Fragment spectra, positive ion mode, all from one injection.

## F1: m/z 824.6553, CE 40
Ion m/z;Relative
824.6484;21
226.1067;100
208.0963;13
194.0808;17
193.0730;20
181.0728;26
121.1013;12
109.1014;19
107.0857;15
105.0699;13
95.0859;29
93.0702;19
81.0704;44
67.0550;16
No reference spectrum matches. No formula scored well. Low-mass fragments fit 121.1013 C9H13+, 109.1014 C8H13+, 107.0857 C8H11+, 105.0699 C8H9+, 95.0859 C7H11+, 93.0702 C7H9+, 81.0704 C6H9+, 67.0550 C5H7+. Eluted at 14.3 min.

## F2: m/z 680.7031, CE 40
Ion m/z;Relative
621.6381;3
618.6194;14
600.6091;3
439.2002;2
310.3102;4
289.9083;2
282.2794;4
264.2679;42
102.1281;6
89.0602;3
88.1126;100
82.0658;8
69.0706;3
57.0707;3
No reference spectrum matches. Tentative formulas, best first: C48H90N+ 0.30. Low-mass fragments fit 102.1281 C6H16N+, 88.1126 C5H14N+, 82.0658 C5H8N+. Eluted at 14.4 min.

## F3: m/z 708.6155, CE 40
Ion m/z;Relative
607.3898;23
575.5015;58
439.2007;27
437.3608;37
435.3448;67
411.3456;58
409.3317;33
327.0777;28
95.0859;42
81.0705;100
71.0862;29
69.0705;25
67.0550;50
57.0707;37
Tentative composition C43H82NO6+. Class: Glycerolipids. Eluted at 14.3 min.
Peak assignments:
57.0707 = C4H9+
67.0550 = C5H7+
69.0705 = C5H9+
71.0862 = C5H11+
81.0705 = C6H9+
95.0859 = C7H11+
409.3317 = C25H45O4+

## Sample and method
Organism or sample type: Mus musculus
Mass spectrometer: Thermo Q Exactive Plus Orbitrap
Time: 2 weeks post-surgery
Treatment: sham surgery (control)
Genotype: Fgf21 floxed control (wild type)
Method: positive ion mode, reversed phase C18
Material: heart
This injection: sample source: Heart
Dataset: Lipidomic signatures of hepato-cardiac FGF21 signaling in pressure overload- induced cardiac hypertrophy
